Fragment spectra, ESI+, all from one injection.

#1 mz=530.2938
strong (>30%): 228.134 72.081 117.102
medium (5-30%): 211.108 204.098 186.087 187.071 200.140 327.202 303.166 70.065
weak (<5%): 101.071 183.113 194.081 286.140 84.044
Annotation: Tentative composition C22H40N7O8+. Confidence 0.53. tR 139 s.
Peak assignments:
  70.065 C4H8N+
  72.081 C4H10N+
  101.071 C4H9N2O+
  117.102 C5H13N2O+
  183.113 C9H15N2O2+
  186.087 C7H12N3O3+
  187.071 C7H11N2O4+
  194.081 C10H12NO3+
  200.140 C9H18N3O2+
  204.098 C7H14N3O4+
  211.108 C10H15N2O3+
  228.134 C10H18N3O3+
  303.166 C12H23N4O5+

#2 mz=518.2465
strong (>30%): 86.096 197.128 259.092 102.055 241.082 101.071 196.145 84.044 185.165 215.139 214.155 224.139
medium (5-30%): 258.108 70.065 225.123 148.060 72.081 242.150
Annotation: Tentative composition C21H36N5O10+. Another ion of the same compound would help confirm this. Confidence 0.66. tR 140 s.
Peak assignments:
  70.065 C4H8N+
  72.081 C4H10N+
  84.044 C4H6NO+
  86.096 C5H12N+
  101.071 C4H9N2O+
  102.055 C4H8NO2+
  148.060 C5H10NO4+
  185.165 C10H21N2O+
  196.145 C10H18N3O+
  197.128 C10H17N2O2+
  214.155 C10H20N3O2+
  215.139 C10H19N2O3+
  224.139 C11H18N3O2+
  225.123 C11H17N2O3+
  241.082 C10H13N2O5+
  242.150 C11H20N3O3+
  258.108 C10H16N3O5+
  259.092 C10H15N2O6+

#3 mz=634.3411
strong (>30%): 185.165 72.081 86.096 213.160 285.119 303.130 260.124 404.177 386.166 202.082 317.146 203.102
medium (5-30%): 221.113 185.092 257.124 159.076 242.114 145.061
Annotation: Tentative composition C26H48N7O11+. Confidence 0.55. tR 145 s.
Peak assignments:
  72.081 C4H10N+
  86.096 C5H12N+
  145.061 C5H9N2O3+
  159.076 C6H11N2O3+
  185.092 C8H13N2O3+
  185.165 C10H21N2O+
  202.082 C7H12N3O4+
  203.102 C8H15N2O4+
  213.160 C11H21N2O2+
  221.113 C8H17N2O5+
  242.114 C10H16N3O4+
  257.124 C10H17N4O4+
  260.124 C10H18N3O5+
  285.119 C11H17N4O5+
  303.130 C11H19N4O6+
  317.146 C12H21N4O6+
  404.177 C15H26N5O8+

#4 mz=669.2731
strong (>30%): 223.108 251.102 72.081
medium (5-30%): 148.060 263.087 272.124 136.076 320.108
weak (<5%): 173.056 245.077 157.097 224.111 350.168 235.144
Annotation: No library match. No formula scored well. By mass alone: 148.060 C5H10NO4+, 136.076 C8H10NO+, 72.081 C4H10N+. tR 149 s.

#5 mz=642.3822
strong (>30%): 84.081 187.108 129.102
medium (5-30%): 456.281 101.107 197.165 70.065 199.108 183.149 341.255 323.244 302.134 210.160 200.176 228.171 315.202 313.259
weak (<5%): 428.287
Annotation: Tentative composition C29H52N7O9+. Confidence 0.57. tR 151 s.
Peak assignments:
  70.065 C4H8N+
  84.081 C5H10N+
  101.107 C5H13N2+
  129.102 C6H13N2O+
  183.149 C10H19N2O+
  187.108 C8H15N2O3+
  197.165 C11H21N2O+
  199.108 C9H15N2O3+
  200.176 C10H22N3O+
  210.160 C11H20N3O+
  228.171 C11H22N3O2+
  302.134 C12H20N3O6+
  313.259 C16H33N4O2+
  315.202 C14H27N4O4+
  323.244 C17H31N4O2+
  341.255 C17H33N4O3+
  456.281 C21H38N5O6+ (C8H14N2O3 lost)

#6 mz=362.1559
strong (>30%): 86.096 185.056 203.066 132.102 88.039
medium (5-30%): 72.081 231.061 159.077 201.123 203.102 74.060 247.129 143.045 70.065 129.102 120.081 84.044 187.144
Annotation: C14H24N3O8+; most likely C14H23N3O8 as [M+H]+. No structure assigned. Confidence 0.98. tR 152 s.
Candidates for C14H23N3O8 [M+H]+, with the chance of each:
  Asp-Asp-Leu, CC(C)CC(NC(=O)C(CC(=O)O)NC(=O)C(N)CC(=O)O)C(=O)O: 0.06
  Asp-Asp-Ile, CCC(C)C(NC(=O)C(CC(=O)O)NC(=O)C(N)CC(=O)O)C(=O)O: 0.05
  not listed: 0.89
Peak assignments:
  70.065 C4H8N+
  72.081 C4H10N+
  74.060 C3H8NO+
  84.044 C4H6NO+
  86.096 C5H12N+
  88.039 C3H6NO2+
  120.081 C8H10N+
  129.102 C6H13N2O+
  132.102 C6H14NO2+
  143.045 C5H7N2O3+
  159.077 C6H11N2O3+
  185.056 C7H9N2O4+ (C7H15NO4 lost)
  187.144 C9H19N2O2+ (C5H5NO6 lost)
  201.123 C9H17N2O3+ (C5H7NO5 lost)
  203.066 C7H11N2O5+ (C7H13NO3 lost)
  203.102 C8H15N2O4+ (C6H9NO4 lost)
  231.061 C8H11N2O6+ (C6H13NO2 lost)
  247.129 C10H19N2O5+ (C4H5NO3 lost)

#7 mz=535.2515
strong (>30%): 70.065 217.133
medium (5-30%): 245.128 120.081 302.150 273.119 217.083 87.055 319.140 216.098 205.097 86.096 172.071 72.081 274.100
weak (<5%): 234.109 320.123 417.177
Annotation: C24H35N6O8+; most likely C24H34N6O8 as [M+H]+. No structure assigned. Class: Polypeptides. Confidence 0.82. tR 156 s.
Peak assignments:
  70.065 C4H8N+
  72.081 C4H10N+
  86.096 C5H12N+
  87.055 C3H7N2O+
  120.081 C8H10N+
  172.071 C6H10N3O3+
  205.097 C11H13N2O2+
  216.098 C8H14N3O4+
  217.133 C13H17N2O+
  234.109 C8H16N3O5+
  245.128 C14H17N2O2+
  273.119 C10H17N4O5+
  274.100 C5H16N5O8+
  302.150 C16H20N3O3+
  417.177 C20H25N4O6+ (C4H10N2O2 lost)

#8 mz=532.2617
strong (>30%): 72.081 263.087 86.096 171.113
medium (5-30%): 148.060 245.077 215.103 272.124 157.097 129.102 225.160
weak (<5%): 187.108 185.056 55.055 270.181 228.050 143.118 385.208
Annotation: C22H38N5O10+; most likely C22H37N5O10 as [M+H]+. No structure assigned. Confidence 0.90. tR 156 s.
Candidates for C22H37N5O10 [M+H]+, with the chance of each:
  CCC(C)C(N)C(=O)NCC(=O)NC(C(=O)NC(CC(=O)O)C(=O)NC(CCC(=O)O)C(=O)O)C(C)C (in silico): 0.12
  not listed: 0.88
Peak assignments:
  55.055 C4H7+
  72.081 C4H10N+
  86.096 C5H12N+
  129.102 C6H13N2O+
  148.060 C5H10NO4+
  157.097 C7H13N2O2+
  171.113 C8H15N2O2+
  185.056 C7H9N2O4+
  187.108 C8H15N2O3+
  215.103 C9H15N2O4+
  225.160 C12H21N2O2+
  245.077 C9H13N2O6+
  263.087 C9H15N2O7+
  272.124 C11H18N3O5+

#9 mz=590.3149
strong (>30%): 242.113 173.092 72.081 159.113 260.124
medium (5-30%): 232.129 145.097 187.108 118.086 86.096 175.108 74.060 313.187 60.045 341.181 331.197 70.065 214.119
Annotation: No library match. No formula scored well. By mass alone: 173.092 C7H13N2O3+, 159.113 C7H15N2O2+, 145.097 C6H13N2O2+, 118.086 C5H12NO2+, 86.096 C5H12N+, 74.060 C3H8NO+, 72.081 C4H10N+, 70.065 C4H8N+, 60.045 C2H6NO+. Commonly read as 86.096 (leucine or isoleucine immonium), though other structures fit. tR 160 s.

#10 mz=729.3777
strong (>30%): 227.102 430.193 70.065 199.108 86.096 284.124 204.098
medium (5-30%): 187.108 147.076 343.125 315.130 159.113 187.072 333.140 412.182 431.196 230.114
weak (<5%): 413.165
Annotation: Tentative composition C31H53N8O12+. Confidence 0.55. tR 166 s.
Peak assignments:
  70.065 C4H8N+
  86.096 C5H12N+
  147.076 C5H11N2O3+
  159.113 C7H15N2O2+
  187.072 C7H11N2O4+
  187.108 C8H15N2O3+
  199.108 C9H15N2O3+
  204.098 C7H14N3O4+
  227.102 C10H15N2O4+
  230.114 C9H16N3O4+
  284.124 C12H18N3O5+
  315.130 C12H19N4O6+
  343.125 C13H19N4O7+
  413.165 C16H29O12+

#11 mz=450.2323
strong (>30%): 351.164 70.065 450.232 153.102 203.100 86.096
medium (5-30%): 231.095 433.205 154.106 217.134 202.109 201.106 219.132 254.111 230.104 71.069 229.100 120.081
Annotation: Tentative composition C19H33N5NaO6+. Confidence 0.78. tR 167 s.
Peak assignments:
  70.065 C4H8N+
  86.096 C5H12N+
  120.081 C8H10N+
  153.102 C8H13N2O+
  202.109 C10H12N5+
  203.100 C6H16N2NaO4+
  217.134 C13H17N2O+
  230.104 C11H12N5O+
  231.095 C7H16N2NaO5+
  254.111 C9H17N3NaO4+ (C10H16N2O2 lost)
  351.164 C14H24N4NaO5+ (C5H9NO lost)
  433.205 C19H30N4NaO6+ (NH3 lost)
  450.232 C19H33N5NaO6+ (precursor)

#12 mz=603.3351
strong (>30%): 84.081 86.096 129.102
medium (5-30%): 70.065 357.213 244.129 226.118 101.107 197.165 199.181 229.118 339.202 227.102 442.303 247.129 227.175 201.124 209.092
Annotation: C26H47N6O10+; most likely C26H46N6O10 as [M+H]+. No structure assigned. Confidence 0.83. tR 168 s.
Candidates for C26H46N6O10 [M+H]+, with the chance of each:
  CCC(C)C(NC(=O)C(CCCCN)NC(=O)C(N)CC(=O)O)C(=O)NC(C(=O)NC(CC(=O)O)C(=O)O)C(C)CC: 0.10
  CC(C)CC(N)C(=O)NC(CC(=O)O)C(=O)NC(CCCCN)C(=O)NC(CC(C)C)C(=O)NC(CC(=O)O)C(=O)O (in silico): 0.09
  CCC(C)C(NC(=O)C(NC(=O)C(CC(=O)O)NC(=O)C(CCCCN)NC(=O)C(N)CCC(=O)O)C(C)C)C(=O)O: 0.04
  CCC(C)C(NC(=O)C(CC(=O)O)NC(=O)C(CCCCN)NC(=O)C(CC(=O)O)NC(=O)C(N)CC(C)C)C(=O)O (in silico): 0.03
  not listed: 0.74
Peak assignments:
  70.065 C4H8N+
  84.081 C5H10N+
  86.096 C5H12N+
  101.107 C5H13N2+
  129.102 C6H13N2O+
  197.165 C11H21N2O+
  199.181 C11H23N2O+
  201.124 C9H17N2O3+
  209.092 C10H13N2O3+
  226.118 C10H16N3O3+
  227.102 C10H15N2O4+
  227.175 C12H23N2O2+
  229.118 C10H17N2O4+
  244.129 C10H18N3O4+
  247.129 C10H19N2O5+
  339.202 C16H27N4O4+
  357.213 C16H29N4O5+
  442.303 C21H40N5O5+ (C5H7NO5 lost)

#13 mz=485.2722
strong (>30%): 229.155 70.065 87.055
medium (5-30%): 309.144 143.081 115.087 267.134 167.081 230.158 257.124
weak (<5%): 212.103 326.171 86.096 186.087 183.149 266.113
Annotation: C21H37N6O7+; most likely C21H36N6O7 as [M+H]+. No structure assigned. Confidence 0.75. tR 169 s.
Peak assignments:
  70.065 C4H8N+
  87.055 C3H7N2O+
  115.087 C5H11N2O+
  143.081 C6H11N2O2+
  167.081 C8H11N2O2+
  212.103 C9H14N3O3+
  229.155 C11H21N2O3+
  257.124 C10H17N4O4+
  267.134 C13H19N2O4+
  309.144 C15H21N2O5+ (C6H16N4O2 lost)
  326.171 C15H24N3O5+ (C6H13N3O2 lost)

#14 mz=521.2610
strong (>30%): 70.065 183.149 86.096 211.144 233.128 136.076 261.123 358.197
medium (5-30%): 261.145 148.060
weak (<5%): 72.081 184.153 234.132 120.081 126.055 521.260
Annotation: C25H37N4O8+; most likely C25H36N4O8 as [M+H]+. No structure assigned. Confidence 0.89. tR 172 s.
Candidates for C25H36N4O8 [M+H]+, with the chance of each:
  CCC(C)C(NC(=O)C1CCCN1C(=O)C(N)Cc1ccc(O)cc1)C(=O)NC(CCC(=O)O)C(=O)O (in silico): 0.15
  CC(C)CC(NC(=O)C1CCCN1C(=O)C(N)Cc1ccc(O)cc1)C(=O)NC(CCC(=O)O)C(=O)O (in silico): 0.05
  not listed: 0.80
Peak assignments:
  70.065 C4H8N+
  72.081 C4H10N+
  86.096 C5H12N+
  136.076 C8H10NO+
  148.060 C5H10NO4+
  183.149 C10H19N2O+
  211.144 C11H19N2O2+
  233.128 C13H17N2O2+
  261.123 C14H17N2O3+
  261.145 C11H21N2O5+
  358.197 C16H28N3O6+ (C9H9NO2 lost)
  521.260 C25H37N4O8+ (precursor)

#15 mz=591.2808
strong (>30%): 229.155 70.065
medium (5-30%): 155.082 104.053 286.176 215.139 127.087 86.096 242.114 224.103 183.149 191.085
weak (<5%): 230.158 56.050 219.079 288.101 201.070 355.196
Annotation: Tentative composition C24H43N6O9S+. Confidence 0.53. tR 175 s.
Peak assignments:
  56.050 C3H6N+
  70.065 C4H8N+
  86.096 C5H12N+
  104.053 C4H10NS+
  127.087 C6H11N2O+
  155.082 C7H11N2O2+
  183.149 C10H19N2O+
  215.139 C10H19N2O3+
  224.103 C10H14N3O3+
  229.155 C11H21N2O3+
  242.114 C10H16N3O4+
  286.176 C13H24N3O4+

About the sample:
Organism listed for the study: Mammalia
MS platform: Q Exactive
Study design: Fecal samples from 101 individuals of 25 zoo mammal species were profiled by untargeted LC-MS/MS, together with digested food samples and blanks. The study asks whether differences in gut microbiome composition between host species translate into differences in metabolome, and how host phylogeny, diet and gut morphology relate to it.
This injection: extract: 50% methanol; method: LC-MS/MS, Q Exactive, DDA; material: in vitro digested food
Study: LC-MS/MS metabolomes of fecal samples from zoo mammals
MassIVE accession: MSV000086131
